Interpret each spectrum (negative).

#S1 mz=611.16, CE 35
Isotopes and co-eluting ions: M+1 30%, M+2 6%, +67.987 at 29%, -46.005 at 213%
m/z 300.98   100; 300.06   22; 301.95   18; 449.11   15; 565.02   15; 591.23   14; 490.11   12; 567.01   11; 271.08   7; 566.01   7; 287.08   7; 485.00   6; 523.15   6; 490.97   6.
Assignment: Tentative composition C27H31O16-. The call may need more than this one scan. (p = 0.58). RT 33.1 min.

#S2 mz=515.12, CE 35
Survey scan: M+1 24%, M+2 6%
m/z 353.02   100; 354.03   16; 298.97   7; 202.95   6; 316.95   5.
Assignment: Tentative composition C25H23O12-. The call may need more than this one scan. RT 34.0 min.

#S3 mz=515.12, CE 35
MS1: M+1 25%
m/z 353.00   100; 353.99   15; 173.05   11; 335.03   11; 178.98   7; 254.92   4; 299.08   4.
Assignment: [M-H]- of C25H24O12; best candidate, uncertain: 3,4-di-O-caffeoylquinic acid, O=C(C=Cc1ccc(O)c(O)c1)OC1CC(O)(C(=O)O)CC(O)C1OC(=O)C=Cc1ccc(O)c(O)c1. The call may need more than this one scan. (p = 0.54). RT 31.8 min.
Possible structures for C25H24O12 [M-H]- (probability): 3,4-di-O-caffeoylquinic acid, O=C(C=Cc1ccc(O)c(O)c1)OC1CC(O)(C(=O)O)CC(O)C1OC(=O)C=Cc1ccc(O)c(O)c1 (0.54) | Isochlorogenic acid A, O=C(C=Cc1ccc(O)c(O)c1)OC1CC(O)(C(=O)O)CC(OC(=O)C=Cc2ccc(O)c(O)c2)C1O (0.04) | not listed (0.42)

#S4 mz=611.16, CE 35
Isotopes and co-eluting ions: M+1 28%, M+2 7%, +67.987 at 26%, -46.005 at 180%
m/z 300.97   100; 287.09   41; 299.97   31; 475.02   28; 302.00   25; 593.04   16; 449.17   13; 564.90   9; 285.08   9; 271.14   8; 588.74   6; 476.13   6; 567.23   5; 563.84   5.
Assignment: Tentative composition C27H31O16-. The call may need more than this one scan. (p = 0.64). RT 32.9 min.

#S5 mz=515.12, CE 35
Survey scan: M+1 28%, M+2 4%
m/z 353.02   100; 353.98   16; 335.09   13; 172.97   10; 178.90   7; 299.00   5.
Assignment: Tentative composition C25H23O12-. The call may need more than this one scan. RT 31.0 min.

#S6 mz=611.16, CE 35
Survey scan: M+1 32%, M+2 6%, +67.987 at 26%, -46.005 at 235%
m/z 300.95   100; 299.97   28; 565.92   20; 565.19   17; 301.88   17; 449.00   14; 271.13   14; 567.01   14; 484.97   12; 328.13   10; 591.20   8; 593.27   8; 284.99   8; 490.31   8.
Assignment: Tentative composition C27H31O16-. The call may need more than this one scan. RT 33.1 min.

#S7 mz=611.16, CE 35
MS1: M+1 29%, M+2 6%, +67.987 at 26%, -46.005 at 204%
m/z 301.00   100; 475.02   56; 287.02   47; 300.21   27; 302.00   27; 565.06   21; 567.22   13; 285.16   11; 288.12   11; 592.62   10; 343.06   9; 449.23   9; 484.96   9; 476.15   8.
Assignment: Tentative composition C27H31O16-. The call may need more than this one scan. RT 32.8 min.

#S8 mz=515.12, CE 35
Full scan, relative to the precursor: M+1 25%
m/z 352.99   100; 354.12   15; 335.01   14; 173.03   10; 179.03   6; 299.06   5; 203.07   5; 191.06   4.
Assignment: [M-H]- of C25H24O12; best candidate, uncertain: 3,4-di-O-caffeoylquinic acid, O=C(C=Cc1ccc(O)c(O)c1)OC1CC(O)(C(=O)O)CC(O)C1OC(=O)C=Cc1ccc(O)c(O)c1. The call may need more than this one scan. (p = 0.54). RT 31.8 min.
Possible structures for C25H24O12 [M-H]- (probability): 3,4-di-O-caffeoylquinic acid, O=C(C=Cc1ccc(O)c(O)c1)OC1CC(O)(C(=O)O)CC(O)C1OC(=O)C=Cc1ccc(O)c(O)c1 (0.54) | Isochlorogenic acid A, O=C(C=Cc1ccc(O)c(O)c1)OC1CC(O)(C(=O)O)CC(OC(=O)C=Cc2ccc(O)c(O)c2)C1O (0.04) | not listed (0.42)

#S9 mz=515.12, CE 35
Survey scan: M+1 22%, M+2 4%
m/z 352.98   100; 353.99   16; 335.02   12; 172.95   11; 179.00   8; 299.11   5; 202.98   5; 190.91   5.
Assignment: Tentative composition C25H23O12-. The call may need more than this one scan. RT 31.3 min.

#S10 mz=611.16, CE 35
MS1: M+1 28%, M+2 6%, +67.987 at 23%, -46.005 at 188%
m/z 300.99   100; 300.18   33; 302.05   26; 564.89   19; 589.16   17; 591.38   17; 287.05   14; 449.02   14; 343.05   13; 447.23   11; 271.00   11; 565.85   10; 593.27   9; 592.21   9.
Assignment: Tentative composition C27H31O16-. The call may need more than this one scan. (p = 0.66). RT 33.0 min.

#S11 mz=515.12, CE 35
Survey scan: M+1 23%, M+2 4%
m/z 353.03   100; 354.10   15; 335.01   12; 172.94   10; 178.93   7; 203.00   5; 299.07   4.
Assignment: Tentative composition C25H23O12-. The call may need more than this one scan. RT 31.7 min.

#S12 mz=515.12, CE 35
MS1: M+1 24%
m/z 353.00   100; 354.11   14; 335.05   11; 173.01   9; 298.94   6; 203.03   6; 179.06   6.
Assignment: Tentative composition C25H23O12-. The call may need more than this one scan. RT 31.1 min.

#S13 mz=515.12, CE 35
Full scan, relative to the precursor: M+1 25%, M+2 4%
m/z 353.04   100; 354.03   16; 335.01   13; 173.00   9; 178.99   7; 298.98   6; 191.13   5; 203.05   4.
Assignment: Tentative composition C25H23O12-. The call may need more than this one scan. RT 31.7 min.

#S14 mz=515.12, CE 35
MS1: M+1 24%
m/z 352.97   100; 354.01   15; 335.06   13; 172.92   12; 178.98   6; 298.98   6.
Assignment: Tentative composition C25H23O12-. The call may need more than this one scan. RT 31.7 min.

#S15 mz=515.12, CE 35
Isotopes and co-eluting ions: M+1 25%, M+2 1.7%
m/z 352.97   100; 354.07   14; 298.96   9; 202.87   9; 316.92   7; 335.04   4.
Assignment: Tentative composition C25H23O12-. The call may need more than this one scan. RT 34.1 min.

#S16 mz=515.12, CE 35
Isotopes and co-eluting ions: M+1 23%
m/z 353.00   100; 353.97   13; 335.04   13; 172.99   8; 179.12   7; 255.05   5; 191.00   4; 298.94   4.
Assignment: [M-H]- of C25H24O12; best candidate, uncertain: 3,4-di-O-caffeoylquinic acid, O=C(C=Cc1ccc(O)c(O)c1)OC1CC(O)(C(=O)O)CC(O)C1OC(=O)C=Cc1ccc(O)c(O)c1. The call may need more than this one scan. (p = 0.54). RT 31.2 min.
Possible structures for C25H24O12 [M-H]- (probability): 3,4-di-O-caffeoylquinic acid, O=C(C=Cc1ccc(O)c(O)c1)OC1CC(O)(C(=O)O)CC(O)C1OC(=O)C=Cc1ccc(O)c(O)c1 (0.54) | Isochlorogenic acid A, O=C(C=Cc1ccc(O)c(O)c1)OC1CC(O)(C(=O)O)CC(OC(=O)C=Cc2ccc(O)c(O)c2)C1O (0.04) | not listed (0.42)

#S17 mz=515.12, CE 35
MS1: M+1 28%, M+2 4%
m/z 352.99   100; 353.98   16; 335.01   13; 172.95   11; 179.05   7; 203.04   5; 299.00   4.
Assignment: [M-H]- of C25H24O12; best candidate, uncertain: 3,4-di-O-caffeoylquinic acid, O=C(C=Cc1ccc(O)c(O)c1)OC1CC(O)(C(=O)O)CC(O)C1OC(=O)C=Cc1ccc(O)c(O)c1. The call may need more than this one scan. (p = 0.54). RT 31.9 min.
Possible structures for C25H24O12 [M-H]- (probability): 3,4-di-O-caffeoylquinic acid, O=C(C=Cc1ccc(O)c(O)c1)OC1CC(O)(C(=O)O)CC(O)C1OC(=O)C=Cc1ccc(O)c(O)c1 (0.54) | Isochlorogenic acid A, O=C(C=Cc1ccc(O)c(O)c1)OC1CC(O)(C(=O)O)CC(OC(=O)C=Cc2ccc(O)c(O)c2)C1O (0.04) | not listed (0.42)

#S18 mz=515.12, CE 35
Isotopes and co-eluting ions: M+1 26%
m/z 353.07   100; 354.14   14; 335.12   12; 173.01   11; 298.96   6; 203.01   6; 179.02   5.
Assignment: [M-H]- of C25H24O12; best candidate, uncertain: 3,4-di-O-caffeoylquinic acid, O=C(C=Cc1ccc(O)c(O)c1)OC1CC(O)(C(=O)O)CC(O)C1OC(=O)C=Cc1ccc(O)c(O)c1. The call may need more than this one scan. (p = 0.54). RT 31.9 min.
Possible structures for C25H24O12 [M-H]- (probability): 3,4-di-O-caffeoylquinic acid, O=C(C=Cc1ccc(O)c(O)c1)OC1CC(O)(C(=O)O)CC(O)C1OC(=O)C=Cc1ccc(O)c(O)c1 (0.54) | Isochlorogenic acid A, O=C(C=Cc1ccc(O)c(O)c1)OC1CC(O)(C(=O)O)CC(OC(=O)C=Cc2ccc(O)c(O)c2)C1O (0.04) | not listed (0.42)

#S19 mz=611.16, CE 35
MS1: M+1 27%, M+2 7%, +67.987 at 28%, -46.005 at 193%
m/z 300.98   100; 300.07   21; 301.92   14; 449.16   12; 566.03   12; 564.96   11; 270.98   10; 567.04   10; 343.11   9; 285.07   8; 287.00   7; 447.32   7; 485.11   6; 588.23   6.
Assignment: Tentative composition C27H31O16-. The call may need more than this one scan. RT 33.0 min.

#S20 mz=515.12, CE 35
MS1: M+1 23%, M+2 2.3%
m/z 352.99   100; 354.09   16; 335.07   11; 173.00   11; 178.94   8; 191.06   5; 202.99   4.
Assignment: Tentative composition C25H23O12-. The call may need more than this one scan. RT 31.2 min.

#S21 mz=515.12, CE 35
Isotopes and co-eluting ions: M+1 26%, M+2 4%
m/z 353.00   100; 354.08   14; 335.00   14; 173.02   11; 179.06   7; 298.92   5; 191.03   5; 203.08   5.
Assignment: Tentative composition C25H23O12-. The call may need more than this one scan. RT 31.9 min.

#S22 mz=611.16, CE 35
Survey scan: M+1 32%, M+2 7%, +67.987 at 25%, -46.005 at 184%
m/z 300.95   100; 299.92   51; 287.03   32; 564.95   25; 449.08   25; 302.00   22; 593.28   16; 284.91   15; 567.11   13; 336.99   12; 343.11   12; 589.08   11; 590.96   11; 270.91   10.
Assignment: Tentative composition C27H31O16-. The call may need more than this one scan. RT 33.0 min.

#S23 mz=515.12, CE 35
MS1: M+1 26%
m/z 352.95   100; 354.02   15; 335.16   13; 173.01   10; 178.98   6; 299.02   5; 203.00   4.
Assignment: Tentative composition C25H23O12-. The call may need more than this one scan. RT 32.0 min.

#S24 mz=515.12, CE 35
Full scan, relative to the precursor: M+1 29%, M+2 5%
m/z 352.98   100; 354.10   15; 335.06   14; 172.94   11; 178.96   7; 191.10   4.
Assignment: [M-H]- of C25H24O12; best candidate, uncertain: 3,4-di-O-caffeoylquinic acid, O=C(C=Cc1ccc(O)c(O)c1)OC1CC(O)(C(=O)O)CC(O)C1OC(=O)C=Cc1ccc(O)c(O)c1. The call may need more than this one scan. (p = 0.54). RT 31.1 min.
Possible structures for C25H24O12 [M-H]- (probability): 3,4-di-O-caffeoylquinic acid, O=C(C=Cc1ccc(O)c(O)c1)OC1CC(O)(C(=O)O)CC(O)C1OC(=O)C=Cc1ccc(O)c(O)c1 (0.54) | Isochlorogenic acid A, O=C(C=Cc1ccc(O)c(O)c1)OC1CC(O)(C(=O)O)CC(OC(=O)C=Cc2ccc(O)c(O)c2)C1O (0.04) | not listed (0.42)

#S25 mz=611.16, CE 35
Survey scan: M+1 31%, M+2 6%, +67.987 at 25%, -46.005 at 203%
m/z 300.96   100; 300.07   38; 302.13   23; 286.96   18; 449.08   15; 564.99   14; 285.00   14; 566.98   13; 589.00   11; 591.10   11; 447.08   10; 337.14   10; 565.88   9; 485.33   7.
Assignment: Tentative composition C27H31O16-. The call may need more than this one scan. RT 33.0 min.

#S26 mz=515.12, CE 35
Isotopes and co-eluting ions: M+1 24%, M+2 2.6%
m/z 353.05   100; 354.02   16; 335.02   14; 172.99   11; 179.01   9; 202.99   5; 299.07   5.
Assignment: [M-H]- of C25H24O12; best candidate, uncertain: 3,4-di-O-caffeoylquinic acid, O=C(C=Cc1ccc(O)c(O)c1)OC1CC(O)(C(=O)O)CC(O)C1OC(=O)C=Cc1ccc(O)c(O)c1. The call may need more than this one scan. (p = 0.54). RT 31.1 min.
Possible structures for C25H24O12 [M-H]- (probability): 3,4-di-O-caffeoylquinic acid, O=C(C=Cc1ccc(O)c(O)c1)OC1CC(O)(C(=O)O)CC(O)C1OC(=O)C=Cc1ccc(O)c(O)c1 (0.54) | Isochlorogenic acid A, O=C(C=Cc1ccc(O)c(O)c1)OC1CC(O)(C(=O)O)CC(OC(=O)C=Cc2ccc(O)c(O)c2)C1O (0.04) | not listed (0.42)

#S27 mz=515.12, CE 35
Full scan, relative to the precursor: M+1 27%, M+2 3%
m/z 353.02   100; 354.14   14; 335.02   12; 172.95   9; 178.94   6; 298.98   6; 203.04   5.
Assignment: Tentative composition C25H23O12-. The call may need more than this one scan. RT 31.0 min.

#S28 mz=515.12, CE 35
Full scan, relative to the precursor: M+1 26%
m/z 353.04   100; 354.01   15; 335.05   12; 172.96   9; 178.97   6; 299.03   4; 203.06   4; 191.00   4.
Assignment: Tentative composition C25H23O12-. The call may need more than this one scan. RT 31.8 min.

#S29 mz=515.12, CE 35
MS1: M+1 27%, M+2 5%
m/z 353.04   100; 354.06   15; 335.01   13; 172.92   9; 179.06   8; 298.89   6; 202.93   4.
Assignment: Tentative composition C25H23O12-. The call may need more than this one scan. RT 31.9 min.

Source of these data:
MS platform: Thermo Scientific LTQ FT
Repository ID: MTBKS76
